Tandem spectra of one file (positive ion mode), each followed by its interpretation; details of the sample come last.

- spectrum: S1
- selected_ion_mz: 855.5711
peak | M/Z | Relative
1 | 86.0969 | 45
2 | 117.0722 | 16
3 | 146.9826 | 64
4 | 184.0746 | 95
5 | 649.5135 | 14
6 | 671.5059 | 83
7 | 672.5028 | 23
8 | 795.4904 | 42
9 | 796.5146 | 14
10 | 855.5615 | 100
Ion formula probably C48H82NNaO8P+. The selected precursor is its M+1 isotope peak. Observed at 11.9 min.

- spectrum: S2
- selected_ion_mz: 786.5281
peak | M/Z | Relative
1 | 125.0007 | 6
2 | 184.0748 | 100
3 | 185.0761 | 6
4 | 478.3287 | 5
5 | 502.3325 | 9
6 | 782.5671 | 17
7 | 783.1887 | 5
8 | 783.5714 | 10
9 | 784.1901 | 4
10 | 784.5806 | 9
Ion C42H77NO10P+, likely [M+H]+ of C42H76NO10P; structure open. Class: Glycerophospholipids. Observed at 13.0 min.
Annotated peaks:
  125.0007 C2H6O4P+
  184.0748 C5H15NO4P+
  502.3325 C26H49NO6P+

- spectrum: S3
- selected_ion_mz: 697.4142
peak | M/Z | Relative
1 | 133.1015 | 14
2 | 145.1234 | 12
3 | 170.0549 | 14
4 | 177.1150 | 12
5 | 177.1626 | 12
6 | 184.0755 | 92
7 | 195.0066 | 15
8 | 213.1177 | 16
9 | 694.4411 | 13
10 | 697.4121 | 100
Formula: undetermined. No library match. Observed at 10.5 min.

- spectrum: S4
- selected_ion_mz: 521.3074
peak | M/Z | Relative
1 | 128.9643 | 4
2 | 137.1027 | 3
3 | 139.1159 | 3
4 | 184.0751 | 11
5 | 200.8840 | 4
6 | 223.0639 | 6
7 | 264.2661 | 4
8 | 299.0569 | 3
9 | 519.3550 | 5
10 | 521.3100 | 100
Formula: undetermined. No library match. Observed at 12.9 min.

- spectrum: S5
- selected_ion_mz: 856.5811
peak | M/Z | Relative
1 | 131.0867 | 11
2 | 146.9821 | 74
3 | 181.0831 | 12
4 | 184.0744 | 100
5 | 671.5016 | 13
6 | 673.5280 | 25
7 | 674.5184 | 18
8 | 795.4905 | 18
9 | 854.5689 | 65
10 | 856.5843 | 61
Ion formula probably C48H84NNaO8P+. A better scan would help confirm this. Observed at 12.1 min.
Annotated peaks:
  131.0867 C10H11+
  146.9821 C2H5NaO4P+
  856.5843 precursor

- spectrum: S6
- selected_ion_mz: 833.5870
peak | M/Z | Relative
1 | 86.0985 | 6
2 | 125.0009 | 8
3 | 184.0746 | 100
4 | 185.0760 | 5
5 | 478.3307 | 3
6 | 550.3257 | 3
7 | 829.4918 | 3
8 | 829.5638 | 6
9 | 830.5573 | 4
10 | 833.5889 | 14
Lipid PC 40:7 (C48H82NO8P, [M+H]+); chains and positions are not fixed. The selected precursor is its M+1 isotope peak. Observed at 11.8 min.

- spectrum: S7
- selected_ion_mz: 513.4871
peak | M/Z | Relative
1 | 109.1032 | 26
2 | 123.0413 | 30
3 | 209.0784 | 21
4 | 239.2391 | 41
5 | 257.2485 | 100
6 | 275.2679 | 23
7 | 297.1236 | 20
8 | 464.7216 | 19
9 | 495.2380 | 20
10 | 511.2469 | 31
Ion formula probably C32H65O4+. Some main peaks are unassigned, so the spectrum may be mixed. Observed at 10.8 min.

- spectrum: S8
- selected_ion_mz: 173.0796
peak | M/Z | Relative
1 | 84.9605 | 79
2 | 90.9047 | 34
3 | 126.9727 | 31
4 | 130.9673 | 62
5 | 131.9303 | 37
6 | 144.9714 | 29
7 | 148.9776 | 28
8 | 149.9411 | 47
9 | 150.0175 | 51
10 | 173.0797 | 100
Formula: undetermined. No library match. Observed at 14.5 min.

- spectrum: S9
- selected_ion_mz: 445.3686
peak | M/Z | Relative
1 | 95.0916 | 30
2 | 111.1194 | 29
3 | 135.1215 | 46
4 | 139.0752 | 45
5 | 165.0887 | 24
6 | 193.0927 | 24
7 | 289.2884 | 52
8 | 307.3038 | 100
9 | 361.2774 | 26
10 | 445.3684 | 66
Ion formula probably C29H49O3+. Some main peaks are unassigned, so the spectrum may be mixed. Observed at 12.5 min.

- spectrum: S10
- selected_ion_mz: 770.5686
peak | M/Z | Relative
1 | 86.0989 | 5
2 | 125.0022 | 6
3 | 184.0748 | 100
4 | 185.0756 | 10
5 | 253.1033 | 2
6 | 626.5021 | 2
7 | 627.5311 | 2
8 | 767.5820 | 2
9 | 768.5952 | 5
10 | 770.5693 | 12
Ion formula C43H81NO8P+; adduct and structure open. Class: Glycerophospholipids. A better scan would help confirm this. Observed at 12.0 min.
Annotated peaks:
  184.0748 C5H15NO4P+
  770.5693 precursor

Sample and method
Organism: Mus musculus
Acquired on: maXis 4G
Sample metadata: setting: germ-free; extract: methanol; dose: 10x dilution; material: portal vein blood plasma
Project: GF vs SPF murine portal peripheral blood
